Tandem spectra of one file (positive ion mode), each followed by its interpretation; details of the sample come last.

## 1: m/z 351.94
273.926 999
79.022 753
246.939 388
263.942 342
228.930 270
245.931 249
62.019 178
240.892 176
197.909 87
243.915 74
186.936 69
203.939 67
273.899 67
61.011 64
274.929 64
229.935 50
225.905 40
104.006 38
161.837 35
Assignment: Likely inorganic or metal-containing ion. Confidence 0.80. tR 53 s.

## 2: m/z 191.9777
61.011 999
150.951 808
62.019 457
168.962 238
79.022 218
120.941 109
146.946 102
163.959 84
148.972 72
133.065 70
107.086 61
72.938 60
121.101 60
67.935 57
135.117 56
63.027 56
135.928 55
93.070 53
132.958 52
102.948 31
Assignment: Likely inorganic or metal-containing ion. Confidence 0.80. tR 53 s.

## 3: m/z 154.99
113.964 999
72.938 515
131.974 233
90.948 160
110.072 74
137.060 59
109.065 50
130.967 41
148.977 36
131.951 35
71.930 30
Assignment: Likely inorganic or metal-containing ion. Confidence 0.80. tR 54 s.

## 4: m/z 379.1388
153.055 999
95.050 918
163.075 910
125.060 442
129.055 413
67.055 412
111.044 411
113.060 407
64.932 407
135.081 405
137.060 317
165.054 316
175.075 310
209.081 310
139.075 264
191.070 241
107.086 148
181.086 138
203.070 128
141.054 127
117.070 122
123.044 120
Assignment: Low-mass fragments fit 153.055 C8H9O3+, 141.054 C7H9O3+, 137.060 C8H9O2+, 135.081 C9H11O+, 129.055 C6H9O3+, 125.060 C7H9O2+, 123.044 C7H7O2+, 117.070 C9H9+, 113.060 C6H9O2+, 111.044 C6H7O2+, 107.086 C8H11+, 95.050 C6H7O+, 67.055 C5H7+. No formula scored well. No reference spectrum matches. tR 54 s.

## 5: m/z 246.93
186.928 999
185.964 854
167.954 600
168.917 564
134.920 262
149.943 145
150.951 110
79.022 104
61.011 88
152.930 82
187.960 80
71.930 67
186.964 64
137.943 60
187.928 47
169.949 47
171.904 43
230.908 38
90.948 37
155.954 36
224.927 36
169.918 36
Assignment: Likely inorganic or metal-containing ion. Confidence 0.80. tR 54 s.

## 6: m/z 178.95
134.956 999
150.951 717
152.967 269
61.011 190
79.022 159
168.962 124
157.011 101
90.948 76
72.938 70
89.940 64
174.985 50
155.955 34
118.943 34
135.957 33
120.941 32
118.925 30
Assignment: Likely inorganic or metal-containing ion. Confidence 0.80. tR 54 s.

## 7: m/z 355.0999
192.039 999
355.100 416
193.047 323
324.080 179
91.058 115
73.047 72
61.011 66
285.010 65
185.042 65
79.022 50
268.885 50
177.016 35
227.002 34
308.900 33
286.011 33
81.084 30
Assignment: No formula scored well. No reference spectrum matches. tR 56 s.

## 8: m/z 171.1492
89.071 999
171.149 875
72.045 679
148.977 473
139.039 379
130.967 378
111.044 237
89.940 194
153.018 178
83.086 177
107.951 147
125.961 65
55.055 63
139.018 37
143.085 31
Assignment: Low-mass fragments fit 89.071 C3H9N2O+, 83.086 C6H11+, 72.045 C3H6NO+. No formula scored well. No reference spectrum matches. tR 56 s.

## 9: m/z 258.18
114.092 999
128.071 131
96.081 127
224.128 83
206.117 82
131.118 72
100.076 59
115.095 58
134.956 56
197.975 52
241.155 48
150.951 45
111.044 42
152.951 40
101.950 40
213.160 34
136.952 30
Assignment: Low-mass fragments fit 131.118 C6H15N2O+, 128.071 C6H10NO2+, 114.092 C6H12NO+, 100.076 C5H10NO+, 96.081 C6H10N+. No formula scored well. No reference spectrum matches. tR 57 s.

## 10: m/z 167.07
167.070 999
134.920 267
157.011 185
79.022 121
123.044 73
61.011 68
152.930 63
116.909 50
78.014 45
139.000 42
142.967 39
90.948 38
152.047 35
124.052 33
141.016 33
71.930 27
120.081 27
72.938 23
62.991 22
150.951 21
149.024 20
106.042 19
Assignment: Low-mass fragments fit 123.044 C7H7O2+. No formula scored well. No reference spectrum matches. tR 58 s.

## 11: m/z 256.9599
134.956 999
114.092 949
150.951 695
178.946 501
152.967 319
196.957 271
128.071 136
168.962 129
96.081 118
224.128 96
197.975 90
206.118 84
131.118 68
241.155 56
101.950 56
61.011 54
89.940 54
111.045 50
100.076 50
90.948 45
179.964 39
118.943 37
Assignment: Likely inorganic or metal-containing ion. Confidence 0.80. tR 58 s.

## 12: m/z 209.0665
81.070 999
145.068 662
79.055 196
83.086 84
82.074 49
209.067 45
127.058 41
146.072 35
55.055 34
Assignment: No formula scored well. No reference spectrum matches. tR 59 s.

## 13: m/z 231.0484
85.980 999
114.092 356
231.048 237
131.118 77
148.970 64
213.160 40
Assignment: Likely inorganic or metal-containing ion. This scan alone may not settle the call. Confidence 0.78. tR 59 s.

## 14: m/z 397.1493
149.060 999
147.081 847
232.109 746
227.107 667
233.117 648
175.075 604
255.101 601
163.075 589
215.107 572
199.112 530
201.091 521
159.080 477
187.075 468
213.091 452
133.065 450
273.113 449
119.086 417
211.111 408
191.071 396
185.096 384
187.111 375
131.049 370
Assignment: Low-mass fragments fit 159.080 C11H11O+, 119.086 C9H11+. No formula scored well. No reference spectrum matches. tR 60 s.

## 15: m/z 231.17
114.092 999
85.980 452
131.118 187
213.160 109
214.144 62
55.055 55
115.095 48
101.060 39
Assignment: Low-mass fragments fit 131.118 C6H15N2O+, 114.092 C6H12NO+. No formula scored well. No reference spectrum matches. tR 60 s.

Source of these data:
Sample origin: Euphorbiaceae
Acquired on: Q-Exactive Plus
Preparation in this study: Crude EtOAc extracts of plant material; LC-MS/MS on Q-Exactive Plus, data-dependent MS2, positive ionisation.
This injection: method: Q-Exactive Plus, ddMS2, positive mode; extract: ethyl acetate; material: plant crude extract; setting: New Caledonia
Data set: New Caledonian Euphorbiaceae part2
